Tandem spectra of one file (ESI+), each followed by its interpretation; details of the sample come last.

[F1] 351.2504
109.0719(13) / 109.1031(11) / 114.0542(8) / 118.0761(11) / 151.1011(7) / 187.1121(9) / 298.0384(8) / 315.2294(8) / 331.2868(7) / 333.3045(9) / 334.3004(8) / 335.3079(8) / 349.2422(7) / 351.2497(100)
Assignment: The ion is C19H36NaO4+. This ion alone may not settle the call. Elutes at 6.9 min.

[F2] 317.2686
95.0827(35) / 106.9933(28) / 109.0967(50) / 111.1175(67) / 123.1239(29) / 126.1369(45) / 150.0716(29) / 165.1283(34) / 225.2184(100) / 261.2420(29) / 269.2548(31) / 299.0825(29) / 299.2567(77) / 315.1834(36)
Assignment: The ion is C18H37O4+. Some main peaks are unassigned, so the spectrum may be mixed. Elutes at 6.9 min.

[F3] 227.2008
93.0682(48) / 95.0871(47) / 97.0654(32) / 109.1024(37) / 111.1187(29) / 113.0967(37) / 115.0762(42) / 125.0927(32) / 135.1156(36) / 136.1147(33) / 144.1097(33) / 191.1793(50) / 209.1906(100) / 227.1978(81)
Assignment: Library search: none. No formula scored well. Neutral losses: H2O to 209.1906, 2 H2O to 191.1793. Small ions: 115.0762 C6H11O2+, 109.1024 C8H13+. Elutes at 6.8 min.

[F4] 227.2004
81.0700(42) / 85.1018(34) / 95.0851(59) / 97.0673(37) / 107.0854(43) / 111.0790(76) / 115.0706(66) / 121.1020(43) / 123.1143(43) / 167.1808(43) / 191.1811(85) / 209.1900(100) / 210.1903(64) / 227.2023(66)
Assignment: The ion is C14H27O2+. Some main peaks are unassigned, so the spectrum may be mixed. Elutes at 6.8 min.

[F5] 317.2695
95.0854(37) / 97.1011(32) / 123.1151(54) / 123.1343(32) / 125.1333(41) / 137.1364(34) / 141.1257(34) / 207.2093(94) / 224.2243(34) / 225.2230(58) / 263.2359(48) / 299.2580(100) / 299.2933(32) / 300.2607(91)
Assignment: Best ion formula, uncertain: C18H37O4+. Some main peaks are unassigned, so the spectrum may be mixed. Elutes at 7.0 min.

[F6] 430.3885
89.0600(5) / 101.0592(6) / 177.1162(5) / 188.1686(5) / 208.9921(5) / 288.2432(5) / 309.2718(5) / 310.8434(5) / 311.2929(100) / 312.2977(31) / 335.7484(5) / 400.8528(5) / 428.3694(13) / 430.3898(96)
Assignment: Tentatively bis(2-hydroxyethyl)-methyl-(2-octadecanoyloxyethyl)azanium, CCCCCCCCCCCCCCCCCC(=O)OCC[N+](C)(CCO)CCO or a related isomer (C25H52NO4, [M]+). This scan alone may not settle the call. Confidence 0.56. Elutes at 6.9 min.
Possible structures (probability): bis(2-hydroxyethyl)-methyl-(2-octadecanoyloxyethyl)azanium, CCCCCCCCCCCCCCCCCC(=O)OCC[N+](C)(CCO)CCO as [M]+ 0.56; 2-(2-prop-2-enoxyethoxy)ethyl octadecanoate, C=CCOCCOCCOC(=O)CCCCCCCCCCCCCCCCC as [M+NH4]+ 0.03; 2-[2-[2-(methylamino)ethoxy]ethoxy]ethyl octadecanoate, CCCCCCCCCCCCCCCCCC(=O)OCCOCCOCCNC as [M+H]+ 0.03; none of these 0.38
Peak assignments: 430.3898 C25H52NO4+ precursor; 311.2929 C20H39O2+; 101.0592 C5H9O2+

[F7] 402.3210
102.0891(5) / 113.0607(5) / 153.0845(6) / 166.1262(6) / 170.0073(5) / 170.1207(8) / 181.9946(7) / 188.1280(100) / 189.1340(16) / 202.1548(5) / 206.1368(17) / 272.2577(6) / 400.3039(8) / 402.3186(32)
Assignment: Best ion formula, uncertain: C20H45NNaO5+. This ion alone may not settle the call. Confidence 0.51. Elutes at 6.8 min.
Peak assignments: 402.3186 C20H45NNaO5+ precursor; 272.2577 C16H34NO2+; 206.1368 C9H20NO4+; 188.1280 C9H18NO3+; 113.0607 C6H9O2+

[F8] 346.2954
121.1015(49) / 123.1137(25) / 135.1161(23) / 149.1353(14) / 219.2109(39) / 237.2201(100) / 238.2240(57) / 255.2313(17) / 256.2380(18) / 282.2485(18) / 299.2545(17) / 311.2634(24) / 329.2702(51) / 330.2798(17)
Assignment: Best ion formula, uncertain: C19H40NO4+. Some main peaks are unassigned, so the spectrum may be mixed. Elutes at 7.0 min.

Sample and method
Sample origin: Homo sapiens
Instrument: maXis
Study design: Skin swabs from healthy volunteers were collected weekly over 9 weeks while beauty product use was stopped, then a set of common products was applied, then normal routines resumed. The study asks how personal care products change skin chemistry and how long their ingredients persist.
Time: week 9
Method: C18 positive ESI, maXis Q-TOF
Material: skin swab, Face
Treatment: personal products resumed
Clinical group: healthy
Study: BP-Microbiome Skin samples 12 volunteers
